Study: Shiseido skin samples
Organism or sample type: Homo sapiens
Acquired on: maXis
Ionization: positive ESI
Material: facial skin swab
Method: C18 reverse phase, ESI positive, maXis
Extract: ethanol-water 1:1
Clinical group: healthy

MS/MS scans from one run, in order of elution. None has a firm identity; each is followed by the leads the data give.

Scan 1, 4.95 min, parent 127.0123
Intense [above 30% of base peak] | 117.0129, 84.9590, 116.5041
Likely inorganic or metal-containing ion. This scan alone may not settle the call.

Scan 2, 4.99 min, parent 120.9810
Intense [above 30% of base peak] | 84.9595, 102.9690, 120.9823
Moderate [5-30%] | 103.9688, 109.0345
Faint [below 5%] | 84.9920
Likely inorganic or metal-containing ion. This scan alone may not settle the call.

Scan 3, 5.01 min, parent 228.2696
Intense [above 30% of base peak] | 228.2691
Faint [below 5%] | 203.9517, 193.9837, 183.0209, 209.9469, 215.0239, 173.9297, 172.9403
Tentative composition C15H34N+. This scan alone may not settle the call.

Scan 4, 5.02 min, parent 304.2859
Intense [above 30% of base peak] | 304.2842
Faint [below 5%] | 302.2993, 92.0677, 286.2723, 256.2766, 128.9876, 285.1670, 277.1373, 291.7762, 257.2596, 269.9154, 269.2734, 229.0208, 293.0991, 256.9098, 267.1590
Tentative composition C17H38NO3+. This scan alone may not settle the call.

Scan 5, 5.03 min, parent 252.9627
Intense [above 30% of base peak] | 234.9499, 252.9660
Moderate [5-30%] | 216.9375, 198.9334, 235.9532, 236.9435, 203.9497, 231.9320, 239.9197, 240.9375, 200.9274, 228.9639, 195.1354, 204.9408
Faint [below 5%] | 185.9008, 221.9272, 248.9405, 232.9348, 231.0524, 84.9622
Likely inorganic or metal-containing ion.

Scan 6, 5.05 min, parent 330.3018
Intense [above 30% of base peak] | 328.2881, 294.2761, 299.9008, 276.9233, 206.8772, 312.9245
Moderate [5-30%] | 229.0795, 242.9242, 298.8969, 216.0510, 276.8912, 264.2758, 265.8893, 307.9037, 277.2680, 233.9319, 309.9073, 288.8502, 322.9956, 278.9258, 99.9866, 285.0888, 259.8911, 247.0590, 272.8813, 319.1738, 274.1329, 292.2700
Tentative composition C19H40NO3+. This scan alone may not settle the call. Some main peaks are unassigned, so the spectrum may be mixed.

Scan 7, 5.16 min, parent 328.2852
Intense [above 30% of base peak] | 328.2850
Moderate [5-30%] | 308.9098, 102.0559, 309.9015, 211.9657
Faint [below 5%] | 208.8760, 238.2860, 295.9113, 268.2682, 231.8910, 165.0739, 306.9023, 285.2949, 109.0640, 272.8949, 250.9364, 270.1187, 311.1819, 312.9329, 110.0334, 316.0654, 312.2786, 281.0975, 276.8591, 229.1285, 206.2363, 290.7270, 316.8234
No confident match or formula.

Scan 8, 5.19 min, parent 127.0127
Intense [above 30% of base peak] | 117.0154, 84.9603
Likely inorganic or metal-containing ion. This scan alone may not settle the call.

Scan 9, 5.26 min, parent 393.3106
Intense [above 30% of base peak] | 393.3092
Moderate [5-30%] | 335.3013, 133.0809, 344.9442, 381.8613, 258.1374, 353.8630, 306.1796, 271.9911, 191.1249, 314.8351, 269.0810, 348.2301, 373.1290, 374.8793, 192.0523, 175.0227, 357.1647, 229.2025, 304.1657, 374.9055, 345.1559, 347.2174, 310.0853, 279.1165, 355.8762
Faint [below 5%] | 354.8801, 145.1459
Tentative composition C21H42N2NaO3+. This scan alone may not settle the call.

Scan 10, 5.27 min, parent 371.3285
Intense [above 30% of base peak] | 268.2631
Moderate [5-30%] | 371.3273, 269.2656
Tentative composition C21H43N2O3+.
Peak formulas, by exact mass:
- 371.3273 = precursor
- 268.2631 = C17H34NO+

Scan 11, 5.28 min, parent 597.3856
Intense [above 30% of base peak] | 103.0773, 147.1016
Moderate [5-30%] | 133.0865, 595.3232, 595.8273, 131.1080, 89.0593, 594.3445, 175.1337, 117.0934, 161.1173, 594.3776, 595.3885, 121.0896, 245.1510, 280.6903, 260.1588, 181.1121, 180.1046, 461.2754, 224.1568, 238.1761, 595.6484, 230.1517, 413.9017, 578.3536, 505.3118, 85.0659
Unknown.

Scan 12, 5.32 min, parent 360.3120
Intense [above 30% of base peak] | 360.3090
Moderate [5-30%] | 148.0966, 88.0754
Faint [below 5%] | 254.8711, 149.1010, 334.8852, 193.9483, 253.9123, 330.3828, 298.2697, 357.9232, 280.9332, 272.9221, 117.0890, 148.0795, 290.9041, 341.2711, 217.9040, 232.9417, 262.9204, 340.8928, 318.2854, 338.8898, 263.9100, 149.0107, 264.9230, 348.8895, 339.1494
No annotation.

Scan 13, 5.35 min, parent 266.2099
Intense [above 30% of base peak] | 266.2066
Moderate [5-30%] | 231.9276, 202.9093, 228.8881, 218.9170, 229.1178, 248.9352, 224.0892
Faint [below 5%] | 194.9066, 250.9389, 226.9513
Ion formula C14H29NNaO2+; adduct and structure open. Another ion of the same compound would help confirm this.

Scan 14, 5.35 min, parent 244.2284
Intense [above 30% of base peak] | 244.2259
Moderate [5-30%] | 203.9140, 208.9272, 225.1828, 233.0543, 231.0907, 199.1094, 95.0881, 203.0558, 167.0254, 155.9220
Tentative composition C14H30NO2+. This scan alone may not settle the call. Some main peaks are unassigned, so the spectrum may be mixed.

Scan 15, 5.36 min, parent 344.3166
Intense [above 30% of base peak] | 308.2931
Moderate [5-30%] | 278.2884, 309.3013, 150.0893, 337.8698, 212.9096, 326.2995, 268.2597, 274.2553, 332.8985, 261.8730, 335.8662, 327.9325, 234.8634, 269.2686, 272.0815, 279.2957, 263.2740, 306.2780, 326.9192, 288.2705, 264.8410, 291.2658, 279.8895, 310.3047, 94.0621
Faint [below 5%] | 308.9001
Ion C20H42NO3+, likely [M+H]+ of C20H41NO3; structure open.
Peak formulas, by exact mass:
- 308.2931 = C20H38NO+
- 291.2658 = C20H35O+
- 274.2553 = C19H32N+
- 263.2740 = C19H35+

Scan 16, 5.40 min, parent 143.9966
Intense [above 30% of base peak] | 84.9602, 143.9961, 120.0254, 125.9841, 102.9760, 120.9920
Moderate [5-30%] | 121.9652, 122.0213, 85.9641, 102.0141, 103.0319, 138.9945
Likely inorganic or metal-containing ion. This scan alone may not settle the call.

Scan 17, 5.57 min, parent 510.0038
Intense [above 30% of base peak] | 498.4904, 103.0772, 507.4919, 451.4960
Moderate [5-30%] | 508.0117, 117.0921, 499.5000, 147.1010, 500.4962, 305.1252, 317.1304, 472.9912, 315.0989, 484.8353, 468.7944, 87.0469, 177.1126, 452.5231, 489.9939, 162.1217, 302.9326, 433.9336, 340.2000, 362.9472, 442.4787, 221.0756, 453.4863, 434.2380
Mass differences fit HF to 489.9939.

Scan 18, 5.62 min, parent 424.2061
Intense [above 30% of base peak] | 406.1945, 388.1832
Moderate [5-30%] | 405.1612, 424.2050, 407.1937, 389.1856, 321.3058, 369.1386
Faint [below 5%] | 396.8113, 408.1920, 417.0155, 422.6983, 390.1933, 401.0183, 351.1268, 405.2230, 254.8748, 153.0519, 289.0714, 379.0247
Ranked ion formulas (unconfirmed): C24H27FN3O3+ (score 0.14, explains 48%). Mass differences fit H2O to 406.1945, 2 H2O to 388.1832.

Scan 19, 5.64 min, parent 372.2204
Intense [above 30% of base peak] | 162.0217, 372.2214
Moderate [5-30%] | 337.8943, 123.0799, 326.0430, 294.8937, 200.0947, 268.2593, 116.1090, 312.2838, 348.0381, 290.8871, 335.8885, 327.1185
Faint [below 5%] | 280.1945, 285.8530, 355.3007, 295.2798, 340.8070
[M+Na]+ of C17H35NO4S; a weak lead is 2-[methyl(tetradecanoyl)amino]ethanesulfonic acid, CCCCCCCCCCCCCC(=O)N(C)CCS(=O)(=O)O or something close to it. Class: Fatty Acyls. Another ion of the same compound would help confirm this.
Peak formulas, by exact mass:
- 372.2214 = precursor
- 280.1945 = C13H30NO3S+
- 162.0217 = C5H8NO3S+
- 116.1090 = C6H14NO+
